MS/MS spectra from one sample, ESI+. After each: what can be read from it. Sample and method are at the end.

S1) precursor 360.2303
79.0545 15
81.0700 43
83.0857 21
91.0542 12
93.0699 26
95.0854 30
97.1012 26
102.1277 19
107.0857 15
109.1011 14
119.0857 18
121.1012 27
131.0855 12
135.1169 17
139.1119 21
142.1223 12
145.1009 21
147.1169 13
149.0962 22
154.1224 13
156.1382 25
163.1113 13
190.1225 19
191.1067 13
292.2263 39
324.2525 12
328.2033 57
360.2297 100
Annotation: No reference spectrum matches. Ranked ion formulas (unconfirmed): C18H35NO4P+ (score 0.18, explains 100%). Neutral losses: CH4O to 328.2033, HCl to 324.2525. Fragments with one fitting formula: 156.1382 C9H18NO+, 154.1224 C9H16NO+, 149.0962 C10H13O+, 147.1169 C11H15+, 145.1009 C11H13+, 142.1223 C8H16NO+, 139.1119 C9H15O+, 135.1169 C10H15+, 131.0855 C10H11+, 121.1012 C9H13+, 119.0857 C9H11+, 109.1011 C8H13+, 107.0857 C8H11+, 102.1277 C6H16N+, 97.1012 C7H13+, 95.0854 C7H11+, 93.0699 C7H9+, 91.0542 C7H7+, 83.0857 C6H11+, 81.0700 C6H9+, 79.0545 C6H7+. Often a marker: 91.0542 (benzyl or tropylium); isomers are possible. Retention 659 s.

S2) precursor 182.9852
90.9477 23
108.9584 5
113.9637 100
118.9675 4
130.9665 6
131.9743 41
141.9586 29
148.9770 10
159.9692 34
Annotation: Likely iron adduct ion: FeC5H7N2O2+. Estimated probability 0.91. Retention 661 s.

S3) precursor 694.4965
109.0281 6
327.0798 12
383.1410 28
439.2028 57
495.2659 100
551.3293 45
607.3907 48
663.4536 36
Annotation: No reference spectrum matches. Ranked ion formulas (unconfirmed): C43H69NO4P+ (score 0.24, explains 92%). Neutral losses: CH5N to 663.4536. Fragments with one fitting formula: 109.0281 C6H5O2+. Retention 662 s.

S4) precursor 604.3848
87.0441 32 C4H7O2+
121.0648 14 C8H9O+
163.0754 12 C10H11O2+
177.1275 100 C12H17O+ (piece *Cc1cc(C)c(O)c(C(C)(C)C)c1)
207.1017 51 C12H15O3+
219.1383 8 C14H19O2+ (piece *C(=O)CCc1cc(C)c(O)c(C(C)(C)C)c1)
263.1640 57 C16H23O3+ (piece *CCOC(=O)CCc1cc(C)c(O)c(C(C)(C)C)c1)
Annotation: [M+NH4]+ of C34H50O8, probably Cc1cc(CCC(=O)OCCOCCOCCOC(=O)CCc2cc(C)c(O)c(C(C)(C)C)c2)cc(C(C)(C)C)c1O. Likely class: Benzene and substituted derivatives. Estimated probability 0.85. Retention 663 s.
Candidates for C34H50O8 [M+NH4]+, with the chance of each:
- 85% Cc1cc(CCC(=O)OCCOCCOCCOC(=O)CCc2cc(C)c(O)c(C(C)(C)C)c2)cc(C(C)(C)C)c1O
- 15% not listed

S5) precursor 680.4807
327.0773 18 C18H16O4P+
383.1408 38 C22H24O4P+
439.2031 64 C26H32O4P+
495.2657 100 C30H40O4P+ (C12H27N lost)
551.3280 49 C34H48O4P+ (C8H19N lost)
607.3911 45 C38H56O4P+ (C4H11N lost)
663.4536 25 C42H64O4P+ (NH3 lost)
Annotation: [M+NH4]+ of C42H63O4P, probably Tris(2,4-di-tert-butylphenyl)phosphate, CC(C)(C)c1ccc(OP(=O)(Oc2ccc(C(C)(C)C)cc2C(C)(C)C)Oc2ccc(C(C)(C)C)cc2C(C)(C)C)c(C(C)(C)C)c1. Likely class: Organic phosphoric acids and derivatives. Estimated probability 0.84. Retention 663 s.
Candidates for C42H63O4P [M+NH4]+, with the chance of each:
- 84% Tris(2,4-di-tert-butylphenyl)phosphate, CC(C)(C)c1ccc(OP(=O)(Oc2ccc(C(C)(C)C)cc2C(C)(C)C)Oc2ccc(C(C)(C)C)cc2C(C)(C)C)c(C(C)(C)C)c1
- 16% not listed

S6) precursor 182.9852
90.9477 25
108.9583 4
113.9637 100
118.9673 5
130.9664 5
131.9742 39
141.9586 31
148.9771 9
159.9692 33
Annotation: Likely iron adduct ion: FeC5H7N2O2+. Estimated probability 0.91. Retention 668 s.

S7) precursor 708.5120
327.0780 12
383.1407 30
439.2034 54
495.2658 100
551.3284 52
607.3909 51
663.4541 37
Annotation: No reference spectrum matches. Ranked ion formulas (unconfirmed): C44H71NO4P+ (score 0.17, explains 98%). Neutral losses: C2H7N to 663.4541. Retention 668 s.

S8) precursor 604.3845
87.0441 34 C4H7O2+
121.0647 16 C8H9O+
163.0755 11 C10H11O2+
177.1274 100 C12H17O+ (piece *Cc1cc(C)c(O)c(C(C)(C)C)c1)
207.1016 57 C12H15O3+
219.1380 8 C14H19O2+ (piece *C(=O)CCc1cc(C)c(O)c(C(C)(C)C)c1)
263.1640 62 C16H23O3+ (piece *CCOC(=O)CCc1cc(C)c(O)c(C(C)(C)C)c1)
Annotation: [M+NH4]+ of C34H50O8, probably Cc1cc(CCC(=O)OCCOCCOCCOC(=O)CCc2cc(C)c(O)c(C(C)(C)C)c2)cc(C(C)(C)C)c1O. Likely class: Benzene and substituted derivatives. Estimated probability 0.85. Retention 669 s.
Candidates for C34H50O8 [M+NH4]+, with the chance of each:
- 85% Cc1cc(CCC(=O)OCCOCCOCCOC(=O)CCc2cc(C)c(O)c(C(C)(C)C)c2)cc(C(C)(C)C)c1O
- 15% not listed

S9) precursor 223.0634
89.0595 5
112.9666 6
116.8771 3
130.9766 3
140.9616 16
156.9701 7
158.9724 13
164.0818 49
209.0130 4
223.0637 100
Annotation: Likely iron adduct ion: FeC8H18NONa+. This scan alone may not settle the call. Estimated probability 0.69. Retention 672 s.

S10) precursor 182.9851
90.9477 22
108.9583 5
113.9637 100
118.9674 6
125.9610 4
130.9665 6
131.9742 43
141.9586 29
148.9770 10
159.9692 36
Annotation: Likely iron adduct ion: FeC5H7N2O2+. Estimated probability 0.91. Retention 674 s.

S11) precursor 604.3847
87.0441 34 C4H7O2+
121.0648 19 C8H9O+
163.0755 9 C10H11O2+
177.1274 100 C12H17O+ (piece *Cc1cc(C)c(O)c(C(C)(C)C)c1)
207.1017 56 C12H15O3+
219.1384 7 C14H19O2+ (piece *C(=O)CCc1cc(C)c(O)c(C(C)(C)C)c1)
263.1641 64 C16H23O3+ (piece *CCOC(=O)CCc1cc(C)c(O)c(C(C)(C)C)c1)
Annotation: [M+NH4]+ of C34H50O8, probably Cc1cc(CCC(=O)OCCOCCOCCOC(=O)CCc2cc(C)c(O)c(C(C)(C)C)c2)cc(C(C)(C)C)c1O. Likely class: Benzene and substituted derivatives. Estimated probability 0.85. Retention 675 s.
Candidates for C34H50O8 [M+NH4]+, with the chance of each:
- 85% Cc1cc(CCC(=O)OCCOCCOCCOC(=O)CCc2cc(C)c(O)c(C(C)(C)C)c2)cc(C(C)(C)C)c1O
- 15% not listed

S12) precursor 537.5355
254.2477 10 C16H32NO+
281.2949 30 C18H37N2+
282.2789 100 C18H36NO+
299.3053 19 C18H39N2O+
310.3099 9 C20H40NO+
537.5345 7 C34H69N2O2+ (precursor)
Annotation: Tentatively N-[2-(hexadecanoylamino)ethyl]hexadecanamide, CCCCCCCCCCCCCCCC(=O)NCCNC(=O)CCCCCCCCCCCCCCC or a related isomer (C34H68N2O2, [M+H]+). Likely class: Fatty Acyls. Estimated probability 0.57. Retention 678 s.
Candidates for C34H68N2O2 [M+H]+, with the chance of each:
- 57% N-[2-(hexadecanoylamino)ethyl]hexadecanamide, CCCCCCCCCCCCCCCC(=O)NCCNC(=O)CCCCCCCCCCCCCCC
- 4% CCCCCCCCCCCCCCCCCC(=O)NCCNC(=O)CCCCCCCCCCCCC (in silico)
- 39% not listed

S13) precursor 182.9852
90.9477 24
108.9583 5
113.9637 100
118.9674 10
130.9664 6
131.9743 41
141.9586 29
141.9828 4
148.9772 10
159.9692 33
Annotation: Likely iron adduct ion: FeC5H7N2O2+. Estimated probability 0.91. Retention 683 s.

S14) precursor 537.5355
254.2481 9 C16H32NO+
281.2950 30 C18H37N2+
282.2789 100 C18H36NO+
299.3057 15 C18H39N2O+
310.3112 9 C20H40NO+
537.5372 10 C34H69N2O2+ (precursor)
Annotation: Tentatively N-[2-(hexadecanoylamino)ethyl]hexadecanamide, CCCCCCCCCCCCCCCC(=O)NCCNC(=O)CCCCCCCCCCCCCCC or a related isomer (C34H68N2O2, [M+H]+). Likely class: Fatty Acyls. Estimated probability 0.57. Retention 685 s.
Candidates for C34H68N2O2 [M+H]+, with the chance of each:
- 57% N-[2-(hexadecanoylamino)ethyl]hexadecanamide, CCCCCCCCCCCCCCCC(=O)NCCNC(=O)CCCCCCCCCCCCCCC
- 4% CCCCCCCCCCCCCCCCCC(=O)NCCNC(=O)CCCCCCCCCCCCC (in silico)
- 39% not listed

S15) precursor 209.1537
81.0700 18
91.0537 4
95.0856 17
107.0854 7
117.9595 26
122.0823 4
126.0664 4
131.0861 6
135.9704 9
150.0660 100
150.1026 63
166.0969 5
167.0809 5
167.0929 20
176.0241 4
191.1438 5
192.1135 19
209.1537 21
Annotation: The ion is C13H21O2+. This scan alone may not settle the call. Retention 686 s.

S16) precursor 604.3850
87.0441 31 C4H7O2+
121.0648 16 C8H9O+
163.0755 11 C10H11O2+
177.1274 100 C12H17O+ (piece *Cc1cc(C)c(O)c(C(C)(C)C)c1)
207.1016 51 C12H15O3+
219.1383 8 C14H19O2+ (piece *C(=O)CCc1cc(C)c(O)c(C(C)(C)C)c1)
263.1641 61 C16H23O3+ (piece *CCOC(=O)CCc1cc(C)c(O)c(C(C)(C)C)c1)
427.3044 6 C24H43O6+ (C10H11NO2 lost)
Annotation: [M+NH4]+ of C34H50O8, probably Cc1cc(CCC(=O)OCCOCCOCCOC(=O)CCc2cc(C)c(O)c(C(C)(C)C)c2)cc(C(C)(C)C)c1O. Likely class: Benzene and substituted derivatives. Estimated probability 0.85. Retention 686 s.
Candidates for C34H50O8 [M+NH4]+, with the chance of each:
- 85% Cc1cc(CCC(=O)OCCOCCOCCOC(=O)CCc2cc(C)c(O)c(C(C)(C)C)c2)cc(C(C)(C)C)c1O
- 15% not listed

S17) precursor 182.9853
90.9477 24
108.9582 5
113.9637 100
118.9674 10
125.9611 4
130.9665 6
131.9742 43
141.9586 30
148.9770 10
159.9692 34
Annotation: Likely iron adduct ion: FeC5H7N2O2+. Estimated probability 0.91. Retention 688 s.

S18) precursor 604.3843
87.0441 36 C4H7O2+
121.0646 18 C8H9O+
163.0755 11 C10H11O2+
177.1273 100 C12H17O+ (piece *Cc1cc(C)c(O)c(C(C)(C)C)c1)
207.1016 58 C12H15O3+
219.1383 10 C14H19O2+ (piece *C(=O)CCc1cc(C)c(O)c(C(C)(C)C)c1)
263.1640 62 C16H23O3+ (piece *CCOC(=O)CCc1cc(C)c(O)c(C(C)(C)C)c1)
Annotation: [M+NH4]+ of C34H50O8, probably Cc1cc(CCC(=O)OCCOCCOCCOC(=O)CCc2cc(C)c(O)c(C(C)(C)C)c2)cc(C(C)(C)C)c1O. Likely class: Benzene and substituted derivatives. Estimated probability 0.85. Retention 691 s.
Candidates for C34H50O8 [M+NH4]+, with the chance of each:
- 85% Cc1cc(CCC(=O)OCCOCCOCCOC(=O)CCc2cc(C)c(O)c(C(C)(C)C)c2)cc(C(C)(C)C)c1O
- 15% not listed

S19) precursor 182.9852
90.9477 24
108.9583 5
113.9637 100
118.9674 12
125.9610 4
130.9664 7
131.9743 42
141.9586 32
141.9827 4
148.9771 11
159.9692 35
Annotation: Likely iron adduct ion: FeC5H7N2O2+. Estimated probability 0.91. Retention 694 s.

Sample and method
Source given for the study: environmental samples
Acquired on: Q Exactive
Sample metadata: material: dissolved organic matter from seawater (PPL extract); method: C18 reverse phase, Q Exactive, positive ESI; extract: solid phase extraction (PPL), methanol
Data set: Lab ETNP 2017 and 2018
Keywords: DOM, marine metabolomes
